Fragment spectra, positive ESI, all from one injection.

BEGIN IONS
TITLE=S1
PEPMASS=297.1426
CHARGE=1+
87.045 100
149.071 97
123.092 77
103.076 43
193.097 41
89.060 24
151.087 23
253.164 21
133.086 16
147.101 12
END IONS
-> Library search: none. No formula scored well. Losses from the precursor: C6H10O4 to 151.087. Small ions: 89.060 C4H9O2+, 87.045 C4H7O2+. Possible markers: 89.060 (polyethylene glycol unit). tR 2.3 min.

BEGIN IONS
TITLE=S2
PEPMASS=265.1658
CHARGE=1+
265.166 100 C13H21N4O2+ (precursor)
100.076 66 C5H10NO+
248.139 37 C13H18N3O2+
75.100 26
89.060 10
192.077 9 C9H10N3O2+
103.076 9 C5H11O2+
149.071 7 C8H9N2O+
167.084 6 C8H11N2O2+
249.143 6
END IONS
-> C13H21N4O2+; most likely C13H20N4O2 as [M+H]+. No structure assigned. tR 2.3 min.

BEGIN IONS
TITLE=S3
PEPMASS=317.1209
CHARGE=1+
317.121 100 C12H22NaO8+ (precursor)
245.103 3 C11H17O6+
123.119 2 C9H15+
126.093 2
102.092 2
88.077 2
125.109 1
192.079 1
232.072 1
155.071 1
END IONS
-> C12H22NaO8+; most likely C12H22O8 as [M+Na]+. No structure assigned. A better scan would help confirm this. tR 2.3 min.
Chance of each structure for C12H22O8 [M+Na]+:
  0.30 O=C(O)CCOCCOCCOCCOCCC(=O)O
  0.05 C=CC(=O)OCC(O)COCC(O)COCC(O)CO
  0.65 not listed

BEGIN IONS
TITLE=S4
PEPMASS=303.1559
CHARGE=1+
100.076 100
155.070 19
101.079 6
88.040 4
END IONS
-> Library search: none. Tentative formulas, best first: C13H23N2O6+ 0.32. Losses from the precursor: C8H13NO5 to 100.076. tR 2.3 min.

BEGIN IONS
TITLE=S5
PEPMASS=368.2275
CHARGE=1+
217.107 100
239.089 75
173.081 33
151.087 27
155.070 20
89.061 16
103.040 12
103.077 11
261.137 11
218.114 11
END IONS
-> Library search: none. No formula scored well. Small ions: 89.061 C4H9O2+. Possible markers: 89.061 (polyethylene glycol unit). tR 2.3 min.

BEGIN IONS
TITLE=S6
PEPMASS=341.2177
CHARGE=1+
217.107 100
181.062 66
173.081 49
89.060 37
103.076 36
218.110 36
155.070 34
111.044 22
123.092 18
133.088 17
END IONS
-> Ion formula probably C15H33O8+. Some main peaks are unassigned, so the spectrum may be mixed. tR 2.4 min.

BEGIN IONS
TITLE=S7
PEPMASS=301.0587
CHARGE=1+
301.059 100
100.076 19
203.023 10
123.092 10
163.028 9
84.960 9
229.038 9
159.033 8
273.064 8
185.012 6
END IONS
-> Likely metal adduct ion. tR 2.4 min.

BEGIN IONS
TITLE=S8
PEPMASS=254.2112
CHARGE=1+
172.133 100 C9H18NO2+
90.055 53 C3H8NO2+
254.211 39 C15H28NO2+ (precursor)
83.086 13 C6H11+
173.137 12
195.198 7
152.143 4 C10H18N+
END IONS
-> Ion formula probably C15H28NO2+. tR 2.4 min.

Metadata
Species: Homo sapiens
Acquired on: Q Exactive
Study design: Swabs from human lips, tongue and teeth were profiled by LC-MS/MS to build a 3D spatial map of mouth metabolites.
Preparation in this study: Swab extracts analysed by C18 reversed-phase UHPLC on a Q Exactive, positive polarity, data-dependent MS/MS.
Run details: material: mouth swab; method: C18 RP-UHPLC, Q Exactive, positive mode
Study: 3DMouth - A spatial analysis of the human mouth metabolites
